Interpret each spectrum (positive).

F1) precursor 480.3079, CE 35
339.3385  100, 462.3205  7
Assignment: Best ion formula, uncertain: C23H47NO7P+. This scan alone may not settle the call. Much of the strong signal is not assigned to this ion. Elutes at 84.8 min.

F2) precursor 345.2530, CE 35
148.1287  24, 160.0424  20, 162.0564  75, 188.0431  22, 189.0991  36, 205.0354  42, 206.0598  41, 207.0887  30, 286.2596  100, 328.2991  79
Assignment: Best ion formula, uncertain: C21H33N2O2+. Another ion of the same compound would help confirm this. Much of the strong signal is not assigned to this ion. Elutes at 85.0 min.

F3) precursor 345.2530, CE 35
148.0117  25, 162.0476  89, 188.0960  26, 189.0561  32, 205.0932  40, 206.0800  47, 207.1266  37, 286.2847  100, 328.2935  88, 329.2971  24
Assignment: Best ion formula, uncertain: C21H33N2O2+. Another ion of the same compound would help confirm this. Much of the strong signal is not assigned to this ion. Elutes at 85.0 min.

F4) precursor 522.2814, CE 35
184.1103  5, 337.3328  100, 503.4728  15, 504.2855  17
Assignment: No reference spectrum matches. Formula candidates: C24H45NO9P+, score 0.18. Elutes at 85.0 min.

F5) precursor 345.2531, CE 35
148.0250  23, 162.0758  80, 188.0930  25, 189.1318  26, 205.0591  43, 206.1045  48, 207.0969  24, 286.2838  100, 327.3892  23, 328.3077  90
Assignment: Best ion formula, uncertain: C21H33N2O2+. Another ion of the same compound would help confirm this. Much of the strong signal is not assigned to this ion. Elutes at 85.0 min.

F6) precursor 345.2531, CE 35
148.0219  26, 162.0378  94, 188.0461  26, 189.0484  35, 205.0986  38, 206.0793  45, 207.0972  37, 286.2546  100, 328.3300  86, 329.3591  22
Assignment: Best ion formula, uncertain: C21H33N2O2+. Another ion of the same compound would help confirm this. Much of the strong signal is not assigned to this ion. Elutes at 85.0 min.

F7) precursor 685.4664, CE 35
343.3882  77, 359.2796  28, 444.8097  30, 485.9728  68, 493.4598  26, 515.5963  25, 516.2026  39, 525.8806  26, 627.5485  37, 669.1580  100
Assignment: Best ion formula, uncertain: C41H65O8+. Much of the strong signal is not assigned to this ion. Elutes at 85.2 min.

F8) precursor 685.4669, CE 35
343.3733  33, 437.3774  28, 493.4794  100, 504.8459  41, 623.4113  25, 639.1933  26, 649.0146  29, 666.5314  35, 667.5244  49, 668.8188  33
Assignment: Best ion formula, uncertain: C41H65O8+. Much of the strong signal is not assigned to this ion. Elutes at 85.3 min.

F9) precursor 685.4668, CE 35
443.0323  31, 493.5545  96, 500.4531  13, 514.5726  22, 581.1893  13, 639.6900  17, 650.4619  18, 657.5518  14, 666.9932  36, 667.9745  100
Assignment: Best ion formula, uncertain: C41H65O8+. Much of the strong signal is not assigned to this ion. Elutes at 85.3 min.

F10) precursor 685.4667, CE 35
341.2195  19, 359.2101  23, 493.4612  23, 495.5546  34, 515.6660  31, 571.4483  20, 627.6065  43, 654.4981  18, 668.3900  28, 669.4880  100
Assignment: Best ion formula, uncertain: C41H65O8+. This scan alone may not settle the call. Much of the strong signal is not assigned to this ion. Elutes at 85.4 min.

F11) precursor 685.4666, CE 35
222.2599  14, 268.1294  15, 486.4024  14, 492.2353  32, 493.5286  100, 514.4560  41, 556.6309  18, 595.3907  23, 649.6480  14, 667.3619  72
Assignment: Best ion formula, uncertain: C41H65O8+. This scan alone may not settle the call. Much of the strong signal is not assigned to this ion. Elutes at 85.4 min.

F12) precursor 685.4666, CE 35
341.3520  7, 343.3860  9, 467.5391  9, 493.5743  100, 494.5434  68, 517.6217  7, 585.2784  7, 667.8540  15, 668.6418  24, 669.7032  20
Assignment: Best ion formula, uncertain: C41H65O8+. This scan alone may not settle the call. Much of the strong signal is not assigned to this ion. Elutes at 85.4 min.

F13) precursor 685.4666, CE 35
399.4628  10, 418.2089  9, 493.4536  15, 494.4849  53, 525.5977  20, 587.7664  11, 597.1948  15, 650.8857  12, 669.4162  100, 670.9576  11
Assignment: Best ion formula, uncertain: C41H65O8+. Much of the strong signal is not assigned to this ion. Elutes at 85.4 min.

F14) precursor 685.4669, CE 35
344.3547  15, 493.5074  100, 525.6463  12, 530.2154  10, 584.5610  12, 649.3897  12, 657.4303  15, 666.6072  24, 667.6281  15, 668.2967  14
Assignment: Best ion formula, uncertain: C41H65O8+. This scan alone may not settle the call. Much of the strong signal is not assigned to this ion. Elutes at 85.5 min.

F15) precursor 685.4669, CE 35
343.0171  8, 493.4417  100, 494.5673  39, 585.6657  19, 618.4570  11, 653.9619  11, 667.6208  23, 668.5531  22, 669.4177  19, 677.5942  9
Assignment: Best ion formula, uncertain: C41H65O8+. Much of the strong signal is not assigned to this ion. Elutes at 85.5 min.

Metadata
Listed for the study as a whole: Petroselinum crispum, blank sample
Mass spectrometer: LTQ-FT (Thermo Fisher Scientific)
Run details: treatment: cultivation shelf grown; tissue: root; cultivar: Paramount; organism: Petroselinum crispum
Project: LC-MS analysis of parsley
Accession: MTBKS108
